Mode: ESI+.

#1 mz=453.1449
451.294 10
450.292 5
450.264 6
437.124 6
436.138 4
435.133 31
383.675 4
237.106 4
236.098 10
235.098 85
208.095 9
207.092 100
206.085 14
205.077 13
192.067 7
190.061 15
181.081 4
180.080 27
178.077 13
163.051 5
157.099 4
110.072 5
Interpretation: Likely formula C22H21ClN6O3 ([M+H]+, ion C22H22ClN6O3+). Estimated probability 0.88. Eluted at 4.1 min.
Peaks: 163.051 C7H12ClO2+; 178.077 C14H10+•; 180.080 C13H10N+; 206.085 C13H15Cl+•; 435.133 C22H20ClN6O2+ (loss of H2O)
Structure candidates for C22H21ClN6O3 [M+H]+, most likely first: CC(O)CCc1nc(Cl)c(C(=O)O)n1Cc1ccc(-c2ccccc2-c2nn[nH]n2)cc1 (in silico) (0.09); CCCC(O)c1nc(Cl)c(C(=O)O)n1Cc1ccc(-c2ccccc2-c2nn[nH]n2)cc1 (in silico) (0.03); something else (0.88)

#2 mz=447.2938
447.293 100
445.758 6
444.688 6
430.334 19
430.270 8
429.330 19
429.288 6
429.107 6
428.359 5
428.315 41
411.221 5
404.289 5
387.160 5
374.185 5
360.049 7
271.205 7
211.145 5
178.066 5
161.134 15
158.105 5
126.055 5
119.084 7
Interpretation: Mass differences fit HNCO to 404.289. Formula: undetermined. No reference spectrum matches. Eluted at 4.1 min.

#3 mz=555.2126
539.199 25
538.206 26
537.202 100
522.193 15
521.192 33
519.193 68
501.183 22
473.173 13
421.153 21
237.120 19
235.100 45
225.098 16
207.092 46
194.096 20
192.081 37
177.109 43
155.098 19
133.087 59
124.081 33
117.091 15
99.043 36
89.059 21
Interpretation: Mass differences fit H2O to 537.202, 2 H2O to 519.193, 3 H2O to 501.183. Low-mass fragments fit 117.091 C6H13O2+, 89.059 C4H9O2+. Formula: undetermined. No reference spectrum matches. Eluted at 4.1 min.

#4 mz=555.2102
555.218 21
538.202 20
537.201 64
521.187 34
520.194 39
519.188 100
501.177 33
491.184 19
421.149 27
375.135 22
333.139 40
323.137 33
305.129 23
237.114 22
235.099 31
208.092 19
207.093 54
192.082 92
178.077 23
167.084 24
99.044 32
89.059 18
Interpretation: Mass differences fit H2O to 537.201, 2 H2O to 519.188, 3 H2O to 501.177. Low-mass fragments fit 89.059 C4H9O2+. Formula: undetermined. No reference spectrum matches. Eluted at 4.1 min.

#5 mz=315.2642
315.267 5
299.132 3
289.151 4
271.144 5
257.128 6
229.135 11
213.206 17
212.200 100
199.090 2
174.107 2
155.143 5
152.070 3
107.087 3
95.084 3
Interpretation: Best ion formula, uncertain: C17H35N2O3+. This scan alone may not settle the call. Estimated probability 0.84. Eluted at 4.1 min.
Peaks: 155.143 C10H19O+; 212.200 C13H26NO+

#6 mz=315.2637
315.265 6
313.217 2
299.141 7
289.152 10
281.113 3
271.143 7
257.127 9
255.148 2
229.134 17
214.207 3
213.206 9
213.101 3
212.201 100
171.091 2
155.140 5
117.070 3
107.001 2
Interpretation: Tentatively 2-[3-(decanoylamino)propyl-dimethylazaniumyl]acetate, CCCCCCCCCC(=O)NCCC[N+](C)(C)CC(=O)[O-] (C17H34N2O3, [M+H]+). Estimated probability 0.67. Eluted at 4.0 min.
Peaks: 212.201 C13H26NO+; 315.265 C17H35N2O3+ (precursor)
Structure candidates for C17H34N2O3 [M+H]+, most likely first: 2-[3-(decanoylamino)propyl-dimethylazaniumyl]acetate, CCCCCCCCCC(=O)NCCC[N+](C)(C)CC(=O)[O-] (0.67); something else (0.33)

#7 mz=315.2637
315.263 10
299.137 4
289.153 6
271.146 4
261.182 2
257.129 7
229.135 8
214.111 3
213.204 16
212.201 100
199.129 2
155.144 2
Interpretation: Best ion formula, uncertain: C17H35N2O3+. This scan alone may not settle the call. Estimated probability 0.84. Eluted at 4.0 min.
Peaks: 212.201 C13H26NO+; 315.263 C17H35N2O3+ (precursor)

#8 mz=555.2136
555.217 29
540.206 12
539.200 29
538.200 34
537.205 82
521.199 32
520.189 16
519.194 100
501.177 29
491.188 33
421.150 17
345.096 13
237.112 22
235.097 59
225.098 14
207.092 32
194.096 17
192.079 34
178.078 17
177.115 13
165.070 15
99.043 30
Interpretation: Mass differences fit H2O to 537.205, 2 H2O to 519.194. Formula: undetermined. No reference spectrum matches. Eluted at 4.1 min.

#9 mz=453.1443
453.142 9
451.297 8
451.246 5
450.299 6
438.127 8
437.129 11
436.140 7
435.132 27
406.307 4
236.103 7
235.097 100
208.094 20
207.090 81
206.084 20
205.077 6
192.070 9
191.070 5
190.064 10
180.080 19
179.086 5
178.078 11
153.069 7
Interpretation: Likely formula C22H21ClN6O3 ([M+H]+, ion C22H22ClN6O3+). Estimated probability 0.89. Eluted at 4.1 min.
Peaks: 153.069 C12H9+; 178.078 C14H10+•; 180.080 C13H10N+; 207.090 C14H11N2+; 235.097 C14H11N4+; 435.132 C22H20ClN6O2+ (loss of H2O); 453.142 C22H22ClN6O3+ (precursor)
Structure candidates for C22H21ClN6O3 [M+H]+, most likely first: CC(O)CCc1nc(Cl)c(C(=O)O)n1Cc1ccc(-c2ccccc2-c2nn[nH]n2)cc1 (in silico) (0.09); CCCC(O)c1nc(Cl)c(C(=O)O)n1Cc1ccc(-c2ccccc2-c2nn[nH]n2)cc1 (in silico) (0.03); something else (0.88)

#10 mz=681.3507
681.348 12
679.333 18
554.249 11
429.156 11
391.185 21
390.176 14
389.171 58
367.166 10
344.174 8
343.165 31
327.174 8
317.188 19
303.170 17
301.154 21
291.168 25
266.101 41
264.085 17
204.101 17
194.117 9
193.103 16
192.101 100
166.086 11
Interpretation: Best ion formula, uncertain: C36H49N4O9+. Estimated probability 0.57. Eluted at 4.1 min.
Peaks: 166.086 C9H12NO2+; 192.101 C11H14NO2+; 194.117 C11H16NO2+; 204.101 C12H14NO2+; 264.085 C13H14NO5+; 266.101 C13H16NO5+; 291.168 C16H23N2O3+; 301.154 C17H21N2O3+; 303.170 C17H23N2O3+; 317.188 C23H25O+; 343.165 C19H23N2O4+; 344.174 C22H22N3O+; 389.171 C20H25N2O6+; 391.185 C20H27N2O6+; 681.348 C36H49N4O9+ (precursor)

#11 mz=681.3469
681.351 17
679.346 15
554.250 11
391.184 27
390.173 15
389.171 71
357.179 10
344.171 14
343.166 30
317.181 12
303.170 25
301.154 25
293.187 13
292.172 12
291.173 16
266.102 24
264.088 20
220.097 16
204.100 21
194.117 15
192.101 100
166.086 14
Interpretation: Best ion formula, uncertain: C36H49N4O9+. Estimated probability 0.57. Eluted at 4.1 min.
Peaks: 166.086 C9H12NO2+; 192.101 C11H14NO2+; 194.117 C11H16NO2+; 220.097 C12H14NO3+; 264.088 C13H14NO5+; 266.102 C13H16NO5+; 291.173 C21H23O+; 293.187 C16H25N2O3+; 301.154 C17H21N2O3+; 303.170 C17H23N2O3+; 317.181 C13H25N4O5+; 357.179 C20H25N2O4+

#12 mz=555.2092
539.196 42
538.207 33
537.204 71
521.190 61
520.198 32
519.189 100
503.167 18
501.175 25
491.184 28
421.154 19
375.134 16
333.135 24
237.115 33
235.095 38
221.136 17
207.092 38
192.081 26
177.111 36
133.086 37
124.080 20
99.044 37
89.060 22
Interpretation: Mass differences fit 2 H2O to 519.189, 3 H2O to 501.175. Low-mass fragments fit 133.086 C6H13O3+, 89.060 C4H9O2+. Formula: undetermined. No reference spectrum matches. Eluted at 4.1 min.

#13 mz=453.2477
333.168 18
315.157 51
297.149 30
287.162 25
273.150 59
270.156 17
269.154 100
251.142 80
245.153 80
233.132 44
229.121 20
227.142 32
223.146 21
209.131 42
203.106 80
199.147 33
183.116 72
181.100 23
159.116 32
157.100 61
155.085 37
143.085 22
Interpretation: Likely formula C24H36O8 ([M+H]+, ion C24H37O8+). Estimated probability 0.99. Eluted at 4.1 min.
Peaks: 143.085 C11H11+; 155.085 C12H11+; 157.100 C12H13+; 159.116 C12H15+; 181.100 C14H13+; 183.116 C14H15+; 199.147 C15H19+; 203.106 C13H15O2+; 209.131 C16H17+; 223.146 C17H19+; 227.142 C16H19O+; 229.121 C15H17O2+; 233.132 C18H17+; 245.153 C16H21O2+; 273.150 C17H21O3+; 287.162 C18H23O3+; 333.168 C19H25O5+
Structure candidates for C24H36O8 [M+H]+, most likely first: CCC(C)C(=O)OC1CC(C(=O)O)C=C2C=CC(C)C(CCC(O)CC(O)CC(=O)O)C21 (0.44); CCC(C)C(=O)OC1(O)C2C(=CC(C)C1(O)O)C=CC(C)C2CCC1CC(O)CC(=O)O1 (0.04); something else (0.52)

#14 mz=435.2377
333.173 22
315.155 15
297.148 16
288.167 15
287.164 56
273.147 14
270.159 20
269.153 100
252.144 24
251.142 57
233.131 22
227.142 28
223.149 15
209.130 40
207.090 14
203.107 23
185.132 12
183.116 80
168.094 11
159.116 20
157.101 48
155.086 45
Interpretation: Likely formula C24H34O7 ([M+H]+, ion C24H35O7+). Estimated probability 0.84. Eluted at 4.1 min.
Peaks: 155.086 C12H11+; 157.101 C12H13+; 159.116 C12H15+; 168.094 C13H12+•; 183.116 C14H15+; 185.132 C14H17+; 203.107 C13H15O2+; 223.149 C17H19+; 227.142 C16H19O+; 233.131 C18H17+; 269.153 C18H21O2+; 273.147 C17H21O3+; 287.164 C18H23O3+
Structure candidates, most likely first: CCC(C)C(=O)OC1CC(C(=O)O)C=C2C=CC(C)C(CCC(O)CC(O)CC(=O)O)C21 as [M+H-H2O]+ (0.13); CCC(C)C(=O)OC1CC(C(=O)O)C=C2C=CC(C)C(CCC3CC(O)CC(=O)O3)C21 as [M+H]+ (in silico) (0.08); something else (0.79)

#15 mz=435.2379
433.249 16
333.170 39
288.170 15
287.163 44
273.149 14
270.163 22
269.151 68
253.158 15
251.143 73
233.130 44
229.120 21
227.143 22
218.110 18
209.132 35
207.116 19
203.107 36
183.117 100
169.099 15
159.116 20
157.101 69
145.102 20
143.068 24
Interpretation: Likely formula C24H34O7 ([M+H]+, ion C24H35O7+). Estimated probability 0.82. Eluted at 4.1 min.
Peaks: 145.102 C11H13+; 157.101 C12H13+; 159.116 C12H15+; 183.117 C14H15+; 203.107 C13H15O2+; 207.116 C16H15+; 209.132 C16H17+; 227.143 C16H19O+; 229.120 C15H17O2+; 233.130 C18H17+; 253.158 C18H21O+; 269.151 C18H21O2+; 273.149 C17H21O3+; 287.163 C18H23O3+; 288.170 C18H24O3+•; 333.170 C19H25O5+
Structure candidates, most likely first: CCC(C)C(=O)OC1CC(C(=O)O)C=C2C=CC(C)C(CCC(O)CC(O)CC(=O)O)C21 as [M+H-H2O]+ (0.13); CCC(C)C(=O)OC1CC(C(=O)O)C=C2C=CC(C)C(CCC3CC(O)CC(=O)O3)C21 as [M+H]+ (in silico) (0.08); something else (0.79)

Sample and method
Species: Homo sapiens
Mass spectrometer: maXis impact HD
This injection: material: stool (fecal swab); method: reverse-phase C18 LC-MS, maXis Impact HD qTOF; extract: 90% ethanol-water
Project: American Gut Phase 1 - Metabolomics
